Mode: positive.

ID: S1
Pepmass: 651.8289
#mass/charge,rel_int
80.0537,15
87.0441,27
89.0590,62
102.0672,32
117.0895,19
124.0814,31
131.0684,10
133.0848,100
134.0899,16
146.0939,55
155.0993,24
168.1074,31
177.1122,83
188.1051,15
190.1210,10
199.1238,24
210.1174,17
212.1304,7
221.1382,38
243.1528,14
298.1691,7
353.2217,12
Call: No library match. Formula: undetermined. Small ions: 89.0590 C4H9O2+, 87.0441 C4H7O2+. tR 281 s.

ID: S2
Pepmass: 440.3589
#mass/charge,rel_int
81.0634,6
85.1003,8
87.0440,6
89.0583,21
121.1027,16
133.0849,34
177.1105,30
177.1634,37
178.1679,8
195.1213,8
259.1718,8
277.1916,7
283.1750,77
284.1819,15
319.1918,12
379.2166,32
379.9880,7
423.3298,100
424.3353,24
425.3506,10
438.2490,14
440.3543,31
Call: Likely formula C22H46O7 ([M+NH4]+, ion C22H50NO7+). Likely class: Organooxygen compounds. A better scan would help confirm this. Estimated probability 0.89. tR 361 s.
Peaks:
85.1003: C6H13+
87.0440: C4H7O2+
177.1634: C13H21+
195.1213: C8H19O5+
283.1750: C12H27O7+
423.3298: C22H47O7+ (loss of NH3)
440.3543: C22H50NO7+ (precursor)
Candidates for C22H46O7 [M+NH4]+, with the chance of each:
CCCCCCCCCCOCCOCCOCCOCCOCCOCCO, p=34%
CCCCCCCCC(C)OCCOCCOCCOCCOCCOCCO (in silico), p=4%
CCCCCC(CCC)COCCOCCOCCOCCOCCOCCO, p=4%
not listed, p=58%

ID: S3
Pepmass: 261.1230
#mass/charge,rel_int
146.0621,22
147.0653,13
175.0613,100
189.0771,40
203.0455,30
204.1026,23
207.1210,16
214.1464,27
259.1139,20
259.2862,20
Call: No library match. Formula candidates: C14H17N2O3+, score 0.81. Top candidate: [M+H]+ of C14H16N2O3. Assuming C14H17N2O3+: assigned ions: 204.1026 C12H14NO2+, 203.0455 C10H7N2O3+. tR 568 s.

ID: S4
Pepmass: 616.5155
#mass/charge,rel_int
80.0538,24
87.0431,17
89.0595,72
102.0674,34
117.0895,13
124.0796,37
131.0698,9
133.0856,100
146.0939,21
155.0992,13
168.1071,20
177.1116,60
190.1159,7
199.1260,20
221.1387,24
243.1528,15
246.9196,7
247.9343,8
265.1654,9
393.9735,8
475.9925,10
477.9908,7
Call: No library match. Formula candidates: C35H70NO7+, score 0.48. Small ions: 89.0595 C4H9O2+, 87.0431 C4H7O2+. tR 280 s.

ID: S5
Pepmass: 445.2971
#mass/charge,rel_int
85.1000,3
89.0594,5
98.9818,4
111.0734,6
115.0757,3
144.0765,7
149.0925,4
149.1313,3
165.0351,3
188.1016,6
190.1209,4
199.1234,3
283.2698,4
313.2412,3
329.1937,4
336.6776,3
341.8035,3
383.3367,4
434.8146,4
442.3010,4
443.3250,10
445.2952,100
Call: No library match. Formula: undetermined. Small ions: 149.1313 C11H17+, 115.0757 C6H11O2+, 89.0594 C4H9O2+, 85.1000 C6H13+. tR 450 s.

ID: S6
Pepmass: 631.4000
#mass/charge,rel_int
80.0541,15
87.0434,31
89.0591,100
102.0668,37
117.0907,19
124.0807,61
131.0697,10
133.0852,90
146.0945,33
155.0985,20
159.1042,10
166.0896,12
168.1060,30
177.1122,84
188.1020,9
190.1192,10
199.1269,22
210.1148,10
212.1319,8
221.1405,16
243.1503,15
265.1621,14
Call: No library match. Formula: undetermined. Small ions: 89.0591 C4H9O2+, 87.0434 C4H7O2+. tR 284 s.

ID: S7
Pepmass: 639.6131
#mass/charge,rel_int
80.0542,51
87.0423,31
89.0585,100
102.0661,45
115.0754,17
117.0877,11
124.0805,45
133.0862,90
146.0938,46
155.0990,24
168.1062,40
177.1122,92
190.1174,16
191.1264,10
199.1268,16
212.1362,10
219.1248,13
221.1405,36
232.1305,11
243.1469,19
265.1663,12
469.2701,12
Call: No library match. Formula: undetermined. Small ions: 115.0754 C6H11O2+, 89.0585 C4H9O2+. tR 287 s.

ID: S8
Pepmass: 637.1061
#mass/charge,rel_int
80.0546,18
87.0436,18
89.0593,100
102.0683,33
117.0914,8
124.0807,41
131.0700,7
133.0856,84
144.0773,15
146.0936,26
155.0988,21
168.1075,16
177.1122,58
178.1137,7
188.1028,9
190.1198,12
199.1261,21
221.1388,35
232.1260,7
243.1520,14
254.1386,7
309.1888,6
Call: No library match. Formula: undetermined. Small ions: 117.0914 C6H13O2+, 89.0593 C4H9O2+, 87.0436 C4H7O2+. tR 280 s.

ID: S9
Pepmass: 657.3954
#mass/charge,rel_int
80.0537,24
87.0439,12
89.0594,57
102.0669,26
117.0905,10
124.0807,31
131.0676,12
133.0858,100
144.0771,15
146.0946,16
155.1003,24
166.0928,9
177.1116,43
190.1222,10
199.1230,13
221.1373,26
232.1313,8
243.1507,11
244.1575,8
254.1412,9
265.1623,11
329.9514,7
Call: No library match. Formula: undetermined. Small ions: 89.0594 C4H9O2+, 87.0439 C4H7O2+. tR 284 s.

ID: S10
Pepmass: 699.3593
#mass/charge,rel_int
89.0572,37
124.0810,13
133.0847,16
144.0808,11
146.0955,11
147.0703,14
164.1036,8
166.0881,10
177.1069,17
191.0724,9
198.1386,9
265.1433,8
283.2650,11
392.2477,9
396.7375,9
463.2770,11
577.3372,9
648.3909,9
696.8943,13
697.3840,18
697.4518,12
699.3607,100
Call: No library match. Formula: undetermined. Small ions: 146.0955 C10H12N+, 144.0808 C10H10N+. tR 406 s.

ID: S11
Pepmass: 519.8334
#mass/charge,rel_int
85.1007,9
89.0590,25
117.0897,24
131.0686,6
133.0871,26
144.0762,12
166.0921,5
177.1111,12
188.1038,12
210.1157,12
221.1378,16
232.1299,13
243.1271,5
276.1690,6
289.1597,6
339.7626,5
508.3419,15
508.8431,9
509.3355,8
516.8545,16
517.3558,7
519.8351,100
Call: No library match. Formula: undetermined. Small ions: 89.0590 C4H9O2+, 85.1007 C6H13+. tR 411 s.

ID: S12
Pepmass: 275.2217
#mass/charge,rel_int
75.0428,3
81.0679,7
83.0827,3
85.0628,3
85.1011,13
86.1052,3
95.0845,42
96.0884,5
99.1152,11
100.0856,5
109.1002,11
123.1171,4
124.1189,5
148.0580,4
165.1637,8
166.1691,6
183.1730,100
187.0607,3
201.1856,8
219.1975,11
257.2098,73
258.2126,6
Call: Likely the lipid MG 12:0 (C15H30O4, [M+H]+). Estimated probability 0.90. tR 354 s.
Peaks:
85.1011: C6H13+
95.0845: C7H11+
109.1002: C8H13+
123.1171: C9H15+
165.1637: C12H21+
183.1730: C12H23O+ (loss of C3H8O3)
201.1856: C12H25O2+ (loss of C3H6O2)
257.2098: C15H29O3+ (loss of H2O)

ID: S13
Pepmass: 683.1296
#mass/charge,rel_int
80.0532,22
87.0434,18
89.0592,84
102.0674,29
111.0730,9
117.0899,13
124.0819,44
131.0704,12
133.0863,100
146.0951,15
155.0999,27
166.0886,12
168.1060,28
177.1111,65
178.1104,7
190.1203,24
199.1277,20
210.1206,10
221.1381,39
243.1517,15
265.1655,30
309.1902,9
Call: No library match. Formula: undetermined. Small ions: 131.0704 C6H11O3+, 89.0592 C4H9O2+, 87.0434 C4H7O2+. tR 282 s.

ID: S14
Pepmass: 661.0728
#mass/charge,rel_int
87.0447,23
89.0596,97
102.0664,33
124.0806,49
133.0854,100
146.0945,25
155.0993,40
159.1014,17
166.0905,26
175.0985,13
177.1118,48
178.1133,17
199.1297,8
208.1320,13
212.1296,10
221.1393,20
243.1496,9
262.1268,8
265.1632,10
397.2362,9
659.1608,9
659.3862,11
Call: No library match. Formula: undetermined. Small ions: 89.0596 C4H9O2+, 87.0447 C4H7O2+. tR 285 s.

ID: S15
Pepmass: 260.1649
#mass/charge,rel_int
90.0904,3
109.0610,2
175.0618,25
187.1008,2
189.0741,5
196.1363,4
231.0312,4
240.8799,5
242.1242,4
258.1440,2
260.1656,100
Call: Likely formula C16H21NO2 ([M+H]+, ion C16H22NO2+). Estimated probability 0.86. tR 525 s.
Peaks:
90.0904: C4H12NO+
175.0618: C10H9NO2+•
260.1656: C16H22NO2+ (precursor)
Candidates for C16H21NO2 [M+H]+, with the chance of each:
2-heptyl-3-hydroxy-4(1H)-Quinolone, CCCCCCCc1nc2ccccc2c(O)c1O, p=31%
not listed, p=69%

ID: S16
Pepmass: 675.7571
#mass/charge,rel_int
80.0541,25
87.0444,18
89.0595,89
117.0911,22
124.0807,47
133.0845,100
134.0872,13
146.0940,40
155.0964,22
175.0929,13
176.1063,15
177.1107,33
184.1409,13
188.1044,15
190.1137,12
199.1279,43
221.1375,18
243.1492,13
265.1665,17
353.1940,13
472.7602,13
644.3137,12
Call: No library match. Formula: undetermined. Small ions: 117.0911 C6H13O2+, 89.0595 C4H9O2+, 87.0444 C4H7O2+. tR 286 s.

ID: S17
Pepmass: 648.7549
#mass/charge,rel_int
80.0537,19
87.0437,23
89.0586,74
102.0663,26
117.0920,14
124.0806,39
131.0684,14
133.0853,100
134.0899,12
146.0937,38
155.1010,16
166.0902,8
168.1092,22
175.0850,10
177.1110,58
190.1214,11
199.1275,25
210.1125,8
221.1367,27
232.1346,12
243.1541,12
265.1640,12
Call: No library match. Formula: undetermined. Small ions: 89.0586 C4H9O2+, 87.0437 C4H7O2+. tR 284 s.

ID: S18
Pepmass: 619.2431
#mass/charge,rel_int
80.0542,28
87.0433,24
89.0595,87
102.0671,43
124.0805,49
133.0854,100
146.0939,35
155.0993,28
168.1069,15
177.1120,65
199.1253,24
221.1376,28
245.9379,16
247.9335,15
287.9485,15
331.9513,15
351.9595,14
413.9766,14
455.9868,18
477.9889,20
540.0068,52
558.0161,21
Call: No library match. Formula: undetermined. Small ions: 89.0595 C4H9O2+, 87.0433 C4H7O2+. tR 279 s.

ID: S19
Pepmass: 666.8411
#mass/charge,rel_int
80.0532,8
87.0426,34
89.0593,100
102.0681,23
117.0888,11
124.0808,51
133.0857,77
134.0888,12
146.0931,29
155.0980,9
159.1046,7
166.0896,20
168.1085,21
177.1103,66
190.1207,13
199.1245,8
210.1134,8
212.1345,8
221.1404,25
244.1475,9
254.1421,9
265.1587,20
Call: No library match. Formula: undetermined. Small ions: 89.0593 C4H9O2+. tR 282 s.

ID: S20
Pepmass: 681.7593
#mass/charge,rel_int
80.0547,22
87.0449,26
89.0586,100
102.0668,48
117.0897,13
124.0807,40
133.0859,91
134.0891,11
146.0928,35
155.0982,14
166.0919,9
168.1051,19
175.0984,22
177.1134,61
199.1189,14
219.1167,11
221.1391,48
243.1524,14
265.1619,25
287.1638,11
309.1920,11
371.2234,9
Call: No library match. Formula: undetermined. Small ions: 89.0586 C4H9O2+, 87.0449 C4H7O2+. tR 286 s.

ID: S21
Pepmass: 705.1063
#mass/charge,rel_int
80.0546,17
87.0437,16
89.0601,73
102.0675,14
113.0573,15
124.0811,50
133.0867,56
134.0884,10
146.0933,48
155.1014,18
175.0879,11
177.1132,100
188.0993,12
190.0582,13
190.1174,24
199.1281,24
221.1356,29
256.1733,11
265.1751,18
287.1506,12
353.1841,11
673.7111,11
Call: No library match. Formula: undetermined. Small ions: 89.0601 C4H9O2+, 87.0437 C4H7O2+. tR 286 s.

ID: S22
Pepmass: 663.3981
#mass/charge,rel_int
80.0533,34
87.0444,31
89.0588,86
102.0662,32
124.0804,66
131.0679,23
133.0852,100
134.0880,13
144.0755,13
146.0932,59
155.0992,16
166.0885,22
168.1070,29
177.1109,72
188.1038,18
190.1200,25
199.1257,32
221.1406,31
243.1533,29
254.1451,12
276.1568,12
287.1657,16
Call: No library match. Formula: undetermined. Small ions: 144.0755 C5H10N3O2+, 89.0588 C4H9O2+, 87.0444 C4H7O2+. tR 285 s.

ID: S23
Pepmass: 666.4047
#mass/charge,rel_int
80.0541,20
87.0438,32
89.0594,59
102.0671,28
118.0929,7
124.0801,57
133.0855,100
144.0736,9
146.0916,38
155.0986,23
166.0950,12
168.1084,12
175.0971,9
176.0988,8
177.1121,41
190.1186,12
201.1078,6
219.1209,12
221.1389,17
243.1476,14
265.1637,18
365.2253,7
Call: Ion formula probably C32H60NO13+. Estimated probability 0.64. tR 285 s.
Peaks:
87.0438: C4H7O2+
89.0594: C4H9O2+
175.0971: C8H15O4+
219.1209: C10H19O5+
265.1637: C12H25O6+
365.2253: C28H29+

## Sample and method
Source: Homo sapiens
Instrument: maXis
Study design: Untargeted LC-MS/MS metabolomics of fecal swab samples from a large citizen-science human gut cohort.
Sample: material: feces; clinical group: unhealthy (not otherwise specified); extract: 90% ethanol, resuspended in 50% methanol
Data set: AmericanGut3K dataset
Keywords: Fecal
MassIVE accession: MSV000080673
